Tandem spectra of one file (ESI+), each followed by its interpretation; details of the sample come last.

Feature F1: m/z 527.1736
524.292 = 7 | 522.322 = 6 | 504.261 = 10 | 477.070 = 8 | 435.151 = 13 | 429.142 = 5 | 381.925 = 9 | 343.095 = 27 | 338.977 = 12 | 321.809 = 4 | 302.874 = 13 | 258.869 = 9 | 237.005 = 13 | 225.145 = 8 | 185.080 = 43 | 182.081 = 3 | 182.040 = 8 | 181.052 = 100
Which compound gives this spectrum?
Ion formula probably C24H31O13+. Much of the strong signal is not assigned to this ion. Retention time: 205 s.

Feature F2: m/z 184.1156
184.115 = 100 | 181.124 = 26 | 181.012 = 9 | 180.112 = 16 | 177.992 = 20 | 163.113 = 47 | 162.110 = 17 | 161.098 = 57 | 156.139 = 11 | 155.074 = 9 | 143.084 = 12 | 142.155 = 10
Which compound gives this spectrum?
Unknown. Retention time: 208 s.

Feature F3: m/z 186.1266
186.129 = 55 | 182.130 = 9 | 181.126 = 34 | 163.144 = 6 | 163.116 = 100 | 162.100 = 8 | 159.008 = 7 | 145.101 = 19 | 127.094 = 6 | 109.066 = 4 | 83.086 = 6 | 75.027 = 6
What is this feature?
Small ions: 145.101 C11H13+, 83.086 C6H11+. Retention time: 222 s.

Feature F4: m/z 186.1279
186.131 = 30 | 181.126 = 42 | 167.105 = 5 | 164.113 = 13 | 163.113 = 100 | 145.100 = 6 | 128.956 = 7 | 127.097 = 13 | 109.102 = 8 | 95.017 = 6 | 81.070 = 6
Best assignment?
Small ions: 109.102 C8H13+, 81.070 C6H9+. Retention time: 224 s.

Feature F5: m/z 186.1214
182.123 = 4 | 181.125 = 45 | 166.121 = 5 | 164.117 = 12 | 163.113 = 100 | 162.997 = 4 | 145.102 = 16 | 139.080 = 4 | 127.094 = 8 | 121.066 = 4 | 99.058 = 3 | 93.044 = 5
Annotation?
No confident match or formula. Retention time: 238 s.

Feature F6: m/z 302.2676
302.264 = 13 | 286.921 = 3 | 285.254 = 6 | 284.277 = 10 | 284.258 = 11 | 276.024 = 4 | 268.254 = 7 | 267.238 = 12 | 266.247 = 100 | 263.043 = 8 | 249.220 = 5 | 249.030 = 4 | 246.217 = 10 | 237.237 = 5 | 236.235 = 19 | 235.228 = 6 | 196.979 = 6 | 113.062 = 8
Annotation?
Ion formula probably C17H36NO3+. Retention time: 278 s.
Structure candidates for C17H35NO3 [M+H]+, most likely first: 2-dodecyl-5-(hydroxymethyl)pyrrolidine-3,4-diol, CCCCCCCCCCCCC1NC(CO)C(O)C1O, p=0.24 | 2-(hydroxymethyl)-6-undecylpiperidine-3,4-diol, CCCCCCCCCCCC1CC(O)C(O)C(CO)N1, p=0.08 | 2-(1-hydroxytridecyl)pyrrolidine-3,4-diol, CCCCCCCCCCCCC(O)C1NCC(O)C1O, p=0.05 | not listed, p=0.63
Peak formulas, by exact mass: 284.258: C17H34NO2+ (loss of H2O) | 266.247: C17H32NO+ (loss of 2 H2O) | 249.220: C17H29O+ (loss of 2 H2O + NH3)

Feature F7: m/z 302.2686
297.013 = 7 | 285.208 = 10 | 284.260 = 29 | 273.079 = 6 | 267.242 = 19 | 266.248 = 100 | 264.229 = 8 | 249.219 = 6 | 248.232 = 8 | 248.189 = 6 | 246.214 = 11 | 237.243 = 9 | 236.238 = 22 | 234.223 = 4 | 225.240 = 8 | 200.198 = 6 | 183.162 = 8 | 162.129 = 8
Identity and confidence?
Ion formula probably C17H36NO3+. A better scan would help confirm this. Retention time: 279 s.
Structure candidates for C17H35NO3 [M+H]+, most likely first: 2-(1-hydroxytridecyl)pyrrolidine-3,4-diol, CCCCCCCCCCCCC(O)C1NCC(O)C1O, p=0.11 | 2-dodecyl-5-(hydroxymethyl)pyrrolidine-3,4-diol, CCCCCCCCCCCCC1NC(CO)C(O)C1O, p=0.10 | 2-(hydroxymethyl)-6-undecylpiperidine-3,4-diol, CCCCCCCCCCCC1CC(O)C(O)C(CO)N1, p=0.06 | not listed, p=0.73
Peak formulas, by exact mass: 284.260: C17H34NO2+ (loss of H2O) | 266.248: C17H32NO+ (loss of 2 H2O) | 249.219: C17H29O+ (loss of 2 H2O + NH3) | 236.238: C16H30N+ (loss of CH6O3)

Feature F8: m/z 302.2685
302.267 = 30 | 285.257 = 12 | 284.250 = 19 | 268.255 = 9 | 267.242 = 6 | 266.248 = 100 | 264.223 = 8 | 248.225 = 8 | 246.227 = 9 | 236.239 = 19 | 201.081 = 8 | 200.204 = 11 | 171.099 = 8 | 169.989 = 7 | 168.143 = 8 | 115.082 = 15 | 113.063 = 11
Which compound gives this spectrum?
Ion formula probably C17H36NO3+. Retention time: 280 s.
Structure candidates for C17H35NO3 [M+H]+, most likely first: 2-dodecyl-5-(hydroxymethyl)pyrrolidine-3,4-diol, CCCCCCCCCCCCC1NC(CO)C(O)C1O, p=0.13 | 2-(hydroxymethyl)-6-undecylpiperidine-3,4-diol, CCCCCCCCCCCC1CC(O)C(O)C(CO)N1, p=0.09 | 2-(1-hydroxytridecyl)pyrrolidine-3,4-diol, CCCCCCCCCCCCC(O)C1NCC(O)C1O, p=0.08 | not listed, p=0.70
Peak formulas, by exact mass: 302.267: precursor | 266.248: C17H32NO+ (loss of 2 H2O) | 236.239: C16H30N+ (loss of CH6O3)

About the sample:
Organism: Homo sapiens
Acquired on: maXis
Preparation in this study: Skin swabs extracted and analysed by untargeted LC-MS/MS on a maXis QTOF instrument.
Sample metadata: material: skin swab; clinical group: healthy
Dataset: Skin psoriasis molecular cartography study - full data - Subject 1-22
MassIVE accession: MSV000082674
